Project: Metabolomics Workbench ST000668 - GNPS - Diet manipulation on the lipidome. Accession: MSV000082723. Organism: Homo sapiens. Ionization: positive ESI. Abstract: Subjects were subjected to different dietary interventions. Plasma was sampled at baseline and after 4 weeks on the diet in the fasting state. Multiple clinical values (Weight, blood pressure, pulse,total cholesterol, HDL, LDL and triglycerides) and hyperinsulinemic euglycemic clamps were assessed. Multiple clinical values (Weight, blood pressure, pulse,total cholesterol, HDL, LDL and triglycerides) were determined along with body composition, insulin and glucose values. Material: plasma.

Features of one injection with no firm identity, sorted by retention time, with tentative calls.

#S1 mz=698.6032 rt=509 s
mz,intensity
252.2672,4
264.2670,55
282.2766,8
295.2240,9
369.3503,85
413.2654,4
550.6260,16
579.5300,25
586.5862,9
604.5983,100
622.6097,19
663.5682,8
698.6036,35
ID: Composition C45H80NO4+; not identified further. Class: Steroids and steroid derivatives. A better scan would help confirm this. Estimated probability 0.91.
Peak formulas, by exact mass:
  698.6036 precursor
  663.5682 C45H75O3+ loss of H2O + NH3
  586.5862 C40H76NO+ loss of C5H4O3
  579.5300 C37H71O4+ loss of C8H9N
  369.3503 C27H45+
  295.2240 C18H31O3+
  282.2766 C18H36NO+
  264.2670 C18H34N+
  252.2672 C17H34N+

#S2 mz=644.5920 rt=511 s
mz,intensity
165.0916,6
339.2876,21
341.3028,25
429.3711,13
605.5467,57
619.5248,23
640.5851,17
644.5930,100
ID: Tentative composition C40H79NNaO3+.

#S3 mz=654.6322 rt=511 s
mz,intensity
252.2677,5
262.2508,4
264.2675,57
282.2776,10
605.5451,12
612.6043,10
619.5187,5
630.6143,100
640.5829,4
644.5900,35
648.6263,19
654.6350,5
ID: Tentative composition C41H84NO4+. Much of the strong signal is not assigned to this ion.

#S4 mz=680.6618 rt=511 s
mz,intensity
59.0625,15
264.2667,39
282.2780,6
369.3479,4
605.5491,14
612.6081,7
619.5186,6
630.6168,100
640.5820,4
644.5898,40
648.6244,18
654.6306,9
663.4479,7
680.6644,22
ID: Reads as inorganic or metal-containing ion. A better scan would help confirm this. Estimated probability 0.75.

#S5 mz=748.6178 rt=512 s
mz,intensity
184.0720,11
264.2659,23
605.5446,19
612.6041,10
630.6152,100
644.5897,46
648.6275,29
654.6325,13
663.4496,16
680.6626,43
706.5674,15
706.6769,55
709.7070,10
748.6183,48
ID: Tentative composition C42H87NO7P+.

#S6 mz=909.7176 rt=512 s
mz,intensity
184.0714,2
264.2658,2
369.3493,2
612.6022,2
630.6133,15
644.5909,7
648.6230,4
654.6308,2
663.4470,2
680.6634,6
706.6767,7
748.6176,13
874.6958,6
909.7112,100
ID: Tentative composition C55H98NaO8+. This ion alone may not settle the call. Estimated probability 0.77.
Peak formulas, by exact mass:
  909.7112 precursor
  648.6230 C46H80O+•
  184.0714 C9H12O4+•

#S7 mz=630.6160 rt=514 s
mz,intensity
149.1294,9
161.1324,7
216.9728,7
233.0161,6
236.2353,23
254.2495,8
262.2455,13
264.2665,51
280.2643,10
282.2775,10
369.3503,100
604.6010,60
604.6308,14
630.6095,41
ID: Tentative composition C42H80NO2+. Estimated probability 0.77.
Peak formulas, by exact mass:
  630.6095 precursor
  604.6010 C40H78NO2+ loss of C2H2
  282.2775 C18H36NO+
  280.2643 C18H34NO+
  264.2665 C18H34N+
  236.2353 C16H30N+
  161.1324 C12H17+

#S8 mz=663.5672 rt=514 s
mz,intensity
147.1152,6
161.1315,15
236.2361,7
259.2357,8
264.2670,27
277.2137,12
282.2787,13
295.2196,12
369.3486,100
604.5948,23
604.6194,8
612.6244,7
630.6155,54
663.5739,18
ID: Ion C45H75O3+, likely [M+H]+ of C45H74O3; structure open.
